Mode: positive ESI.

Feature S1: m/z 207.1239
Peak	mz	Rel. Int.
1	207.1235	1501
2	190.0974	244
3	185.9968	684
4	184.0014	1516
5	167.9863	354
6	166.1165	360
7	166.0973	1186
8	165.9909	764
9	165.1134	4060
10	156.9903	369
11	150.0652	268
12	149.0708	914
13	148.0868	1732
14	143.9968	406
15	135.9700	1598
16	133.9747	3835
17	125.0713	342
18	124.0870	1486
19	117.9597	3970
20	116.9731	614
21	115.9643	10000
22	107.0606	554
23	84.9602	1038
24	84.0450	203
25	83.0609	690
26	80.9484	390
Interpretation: The ion is C10H15N4O+. A better scan would help confirm this. Some main peaks are unassigned, so the spectrum may be mixed. tR 7.8 min.

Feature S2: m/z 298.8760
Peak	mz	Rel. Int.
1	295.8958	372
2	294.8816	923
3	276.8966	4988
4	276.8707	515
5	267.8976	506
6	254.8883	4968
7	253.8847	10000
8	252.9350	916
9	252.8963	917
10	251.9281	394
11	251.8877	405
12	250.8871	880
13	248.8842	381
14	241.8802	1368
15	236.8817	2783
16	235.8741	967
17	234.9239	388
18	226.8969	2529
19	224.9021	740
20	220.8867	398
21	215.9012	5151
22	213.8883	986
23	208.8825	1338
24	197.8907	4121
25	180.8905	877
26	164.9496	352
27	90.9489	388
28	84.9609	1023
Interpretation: Reads as inorganic or metal-containing ion. Confidence 0.80. tR 7.9 min.

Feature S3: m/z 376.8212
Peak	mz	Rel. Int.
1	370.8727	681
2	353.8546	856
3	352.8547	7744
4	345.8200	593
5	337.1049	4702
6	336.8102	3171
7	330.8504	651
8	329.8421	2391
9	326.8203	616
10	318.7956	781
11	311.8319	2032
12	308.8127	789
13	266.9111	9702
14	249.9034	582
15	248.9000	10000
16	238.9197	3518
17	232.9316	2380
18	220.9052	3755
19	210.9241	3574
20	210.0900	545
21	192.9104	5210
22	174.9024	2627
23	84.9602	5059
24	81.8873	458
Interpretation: Reads as inorganic or metal-containing ion. Confidence 0.80. tR 7.9 min.

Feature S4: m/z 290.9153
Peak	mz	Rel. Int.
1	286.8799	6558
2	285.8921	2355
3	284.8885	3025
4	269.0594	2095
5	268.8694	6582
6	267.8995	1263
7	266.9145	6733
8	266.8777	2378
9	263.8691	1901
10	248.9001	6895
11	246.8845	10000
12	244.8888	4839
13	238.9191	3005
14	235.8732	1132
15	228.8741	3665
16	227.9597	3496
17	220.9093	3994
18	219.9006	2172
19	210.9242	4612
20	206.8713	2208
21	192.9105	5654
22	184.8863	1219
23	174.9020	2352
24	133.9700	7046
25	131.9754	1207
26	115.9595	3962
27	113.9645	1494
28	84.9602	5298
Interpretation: Reads as inorganic or metal-containing ion. Confidence 0.80. tR 7.9 min.

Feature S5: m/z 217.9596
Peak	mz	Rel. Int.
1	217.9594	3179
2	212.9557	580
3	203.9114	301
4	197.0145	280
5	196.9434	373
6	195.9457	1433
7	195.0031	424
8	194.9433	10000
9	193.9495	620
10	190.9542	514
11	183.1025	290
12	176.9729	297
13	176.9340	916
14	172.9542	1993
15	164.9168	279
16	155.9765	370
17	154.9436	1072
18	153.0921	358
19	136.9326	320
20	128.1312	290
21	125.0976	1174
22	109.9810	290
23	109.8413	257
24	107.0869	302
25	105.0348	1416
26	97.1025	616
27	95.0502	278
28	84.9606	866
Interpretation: Reads as inorganic or metal-containing ion. Confidence 0.80. tR 8.1 min.

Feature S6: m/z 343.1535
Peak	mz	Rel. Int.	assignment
1	321.8701	205
2	164.0788	1508
3	163.0752	10000	C10H11O2+
4	140.0704	202
5	110.9204	211
6	106.0380	341
7	105.0339	6577	C7H5O+
8	90.9777	252
Interpretation: [M+H]+ of C20H22O5; best candidate, uncertain: Di(propylene glycol) dibenzoate, CC(COCC(C)OC(=O)c1ccccc1)OC(=O)c1ccccc1. Confidence 0.61. tR 8.3 min.
Structure candidates for C20H22O5 [M+H]+, most likely first: Di(propylene glycol) dibenzoate, CC(COCC(C)OC(=O)c1ccccc1)OC(=O)c1ccccc1: 61%; 2-(2-benzoyloxypropoxy)propyl benzoate, CC(COC(=O)c1ccccc1)OCC(C)OC(=O)c1ccccc1: 11%; 3-(3-benzoyloxypropoxy)propyl benzoate, O=C(OCCCOCCCOC(=O)c1ccccc1)c1ccccc1: 10%; 2-(1-benzoyloxypropan-2-yloxy)propyl benzoate, CC(COC(=O)c1ccccc1)OC(C)COC(=O)c1ccccc1: 9%; something else: 9%

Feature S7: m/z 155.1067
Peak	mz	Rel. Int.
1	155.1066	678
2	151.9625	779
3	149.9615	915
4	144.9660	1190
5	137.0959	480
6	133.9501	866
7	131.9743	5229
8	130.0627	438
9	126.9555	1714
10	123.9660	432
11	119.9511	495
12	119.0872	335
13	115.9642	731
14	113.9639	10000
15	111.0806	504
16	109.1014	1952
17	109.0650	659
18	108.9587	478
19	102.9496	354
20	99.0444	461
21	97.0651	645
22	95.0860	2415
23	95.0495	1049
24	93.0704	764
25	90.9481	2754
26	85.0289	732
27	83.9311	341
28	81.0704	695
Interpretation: Best ion formula, uncertain: C9H15O2+. Some main peaks are unassigned, so the spectrum may be mixed. tR 8.5 min.

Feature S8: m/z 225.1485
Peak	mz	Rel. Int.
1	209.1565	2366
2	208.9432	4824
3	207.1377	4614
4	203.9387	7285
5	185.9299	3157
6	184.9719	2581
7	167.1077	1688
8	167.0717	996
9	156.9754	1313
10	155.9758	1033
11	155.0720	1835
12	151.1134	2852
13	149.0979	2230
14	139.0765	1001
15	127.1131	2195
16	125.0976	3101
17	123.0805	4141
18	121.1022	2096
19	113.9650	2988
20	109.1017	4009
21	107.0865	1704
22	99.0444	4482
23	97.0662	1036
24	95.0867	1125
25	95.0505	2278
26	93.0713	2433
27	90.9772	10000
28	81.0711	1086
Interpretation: Best ion formula, uncertain: C13H21O3+. This spectrum alone may not be enough to confirm it. tR 8.5 min.

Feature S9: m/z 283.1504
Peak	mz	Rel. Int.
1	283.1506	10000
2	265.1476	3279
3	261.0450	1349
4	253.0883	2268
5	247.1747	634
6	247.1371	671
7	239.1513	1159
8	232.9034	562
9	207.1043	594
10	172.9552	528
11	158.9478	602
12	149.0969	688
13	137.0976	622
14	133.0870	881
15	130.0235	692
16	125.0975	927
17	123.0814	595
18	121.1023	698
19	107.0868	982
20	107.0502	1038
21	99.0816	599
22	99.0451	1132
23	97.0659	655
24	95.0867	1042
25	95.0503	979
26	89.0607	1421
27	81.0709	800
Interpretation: Best ion formula, uncertain: C13H24NaO5+. This spectrum alone may not be enough to confirm it. tR 8.9 min.

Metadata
Listed for the study as a whole: Homo sapiens, environmental samples
MS platform: Orbitrap (Q-Exactive)
Study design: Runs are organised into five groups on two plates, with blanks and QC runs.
Preparation in this study: Swab samples analysed by untargeted LC-MS/MS on a Q-Exactive Orbitrap.
Material: swab
